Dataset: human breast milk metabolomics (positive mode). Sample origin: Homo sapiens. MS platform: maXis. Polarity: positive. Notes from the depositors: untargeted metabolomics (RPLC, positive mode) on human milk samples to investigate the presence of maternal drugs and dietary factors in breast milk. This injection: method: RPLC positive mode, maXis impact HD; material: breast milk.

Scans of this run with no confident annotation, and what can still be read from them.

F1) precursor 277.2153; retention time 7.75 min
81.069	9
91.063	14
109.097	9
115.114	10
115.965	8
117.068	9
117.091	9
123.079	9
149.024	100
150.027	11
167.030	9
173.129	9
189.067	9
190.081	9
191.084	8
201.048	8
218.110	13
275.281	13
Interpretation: Ion formula probably C18H29O2+. A better scan would help confirm this. Much of the strong signal is not assigned to this ion.

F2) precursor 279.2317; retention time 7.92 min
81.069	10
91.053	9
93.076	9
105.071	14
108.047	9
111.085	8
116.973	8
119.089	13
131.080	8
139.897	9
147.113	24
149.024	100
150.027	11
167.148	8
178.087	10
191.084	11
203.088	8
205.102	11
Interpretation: Ion formula probably C18H31O2+. Much of the strong signal is not assigned to this ion.

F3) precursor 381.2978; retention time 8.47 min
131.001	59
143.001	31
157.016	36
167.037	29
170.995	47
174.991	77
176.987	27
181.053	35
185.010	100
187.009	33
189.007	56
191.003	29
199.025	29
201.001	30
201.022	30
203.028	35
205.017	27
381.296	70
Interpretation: Composition C21H42NaO4+; not identified further. Another ion of the same compound would help confirm this. Much of the strong signal is not assigned to this ion.

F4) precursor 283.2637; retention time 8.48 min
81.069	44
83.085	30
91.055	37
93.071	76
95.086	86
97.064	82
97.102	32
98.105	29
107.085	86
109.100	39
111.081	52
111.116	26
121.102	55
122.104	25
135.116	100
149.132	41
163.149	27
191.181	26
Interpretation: C18H35O2+; most likely C18H34O2 as [M+H]+. No structure assigned. Confidence 0.83.
Fragment ions: 149.132 C11H17+; 135.116 C10H15+; 121.102 C9H13+; 111.116 C8H15+; 111.081 C7H11O+; 107.085 C8H11+; 97.102 C7H13+; 97.064 C6H9O+; 95.086 C7H11+; 93.071 C7H9+; 91.055 C7H7+; 83.085 C6H11+; 81.069 C6H9+

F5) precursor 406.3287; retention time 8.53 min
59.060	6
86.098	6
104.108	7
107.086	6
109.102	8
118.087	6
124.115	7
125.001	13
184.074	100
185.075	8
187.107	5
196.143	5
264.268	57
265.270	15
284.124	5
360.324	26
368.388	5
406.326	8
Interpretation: Precursor loses CH2O2 to 360.324. Fragments with one fitting formula: 118.087 C5H12NO2+, 109.102 C8H13+, 107.086 C8H11+, 104.108 C5H14NO+, 86.098 C5H12N+, 59.060 C2H7N2+. No confident formula. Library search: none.

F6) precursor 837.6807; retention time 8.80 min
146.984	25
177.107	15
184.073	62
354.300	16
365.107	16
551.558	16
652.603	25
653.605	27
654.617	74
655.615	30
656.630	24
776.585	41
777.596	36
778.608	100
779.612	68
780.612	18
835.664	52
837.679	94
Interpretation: C47H95N2NaO6P+; most likely C47H95N2O6P as [M+Na]+. No structure assigned. Confidence 0.76.
Fragment ions: 837.679 C47H95N2NaO6P+ precursor; 779.612 C43H85N2NaO6P+; 778.608 C44H86NNaO6P+; 146.984 C4H4O4P+

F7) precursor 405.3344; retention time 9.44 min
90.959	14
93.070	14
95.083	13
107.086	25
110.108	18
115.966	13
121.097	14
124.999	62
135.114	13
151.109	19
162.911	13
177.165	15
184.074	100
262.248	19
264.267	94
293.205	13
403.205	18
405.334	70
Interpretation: Fragments with one fitting formula: 93.070 C7H9+. No confident formula. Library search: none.

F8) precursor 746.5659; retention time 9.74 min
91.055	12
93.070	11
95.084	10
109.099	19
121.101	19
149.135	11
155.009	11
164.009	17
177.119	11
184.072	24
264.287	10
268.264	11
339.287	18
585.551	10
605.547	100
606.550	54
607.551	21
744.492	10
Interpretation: Ion formula probably C41H81NO8P+. Class: Glycerophospholipids. Confidence 0.89.
Fragment ions: 606.550 C38H72NO4+; 339.287 C21H39O3+; 268.264 C17H34NO+; 184.072 C5H15NO4P+; 121.101 C9H13+; 93.070 C7H9+; 91.055 C7H7+

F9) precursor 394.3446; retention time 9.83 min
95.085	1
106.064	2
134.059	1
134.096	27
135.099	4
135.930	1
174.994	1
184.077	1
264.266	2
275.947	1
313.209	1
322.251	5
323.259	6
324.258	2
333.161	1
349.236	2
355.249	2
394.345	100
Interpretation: [M+H]+ of C28H43N; best candidate, uncertain: DODPA, CC(C)(C)CC(C)(C)c1ccc(Nc2ccc(C(C)(C)CC(C)(C)C)cc2)cc1. A better scan would help confirm this. Confidence 0.53.
Chance of each structure for C28H43N [M+H]+: DODPA, CC(C)(C)CC(C)(C)c1ccc(Nc2ccc(C(C)(C)CC(C)(C)C)cc2)cc1 (53%); CCC(C)CC(C)(C)c1ccc(Nc2ccc(C(C)(C)CC(C)(C)C)cc2)cc1 (5%); CCCCCC(C)(C)c1ccc(Nc2ccc(C(C)(C)CCCCC)cc2)cc1 (3%); none of these (39%)
Fragment ions: 394.345 C28H44N+ precursor; 322.251 C23H32N+; 134.096 C9H12N+; 95.085 C7H11+

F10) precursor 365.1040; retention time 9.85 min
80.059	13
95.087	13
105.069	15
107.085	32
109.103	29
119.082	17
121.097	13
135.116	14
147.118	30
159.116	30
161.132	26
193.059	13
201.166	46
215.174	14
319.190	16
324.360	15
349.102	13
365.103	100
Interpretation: Ion formula probably C12H22NaO11+. A better scan would help confirm this.

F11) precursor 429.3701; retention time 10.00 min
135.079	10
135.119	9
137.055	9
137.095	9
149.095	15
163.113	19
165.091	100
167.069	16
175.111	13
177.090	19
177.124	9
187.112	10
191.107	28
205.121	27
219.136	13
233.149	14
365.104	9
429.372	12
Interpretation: Ion formula probably C29H49O2+. A better scan would help confirm this. Confidence 0.87.
Fragment ions: 429.372 C29H49O2+ precursor; 191.107 C12H15O2+; 187.112 C13H15O+; 177.090 C11H13O2+; 175.111 C12H15O+; 165.091 C10H13O2+; 163.113 C11H15O+; 149.095 C10H13O+; 137.095 C9H13O+

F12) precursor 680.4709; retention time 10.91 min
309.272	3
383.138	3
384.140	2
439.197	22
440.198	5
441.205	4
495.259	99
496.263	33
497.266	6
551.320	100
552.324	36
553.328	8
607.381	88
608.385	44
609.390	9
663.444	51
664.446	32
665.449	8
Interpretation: Precursor loses NH3 to 663.444. Formula candidates: C45H62NO4+ 0.19. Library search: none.

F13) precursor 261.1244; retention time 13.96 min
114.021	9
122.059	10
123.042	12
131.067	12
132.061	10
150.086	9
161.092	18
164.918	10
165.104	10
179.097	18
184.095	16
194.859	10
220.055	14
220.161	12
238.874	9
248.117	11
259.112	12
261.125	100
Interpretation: Ion formula probably C14H17N2O3+.
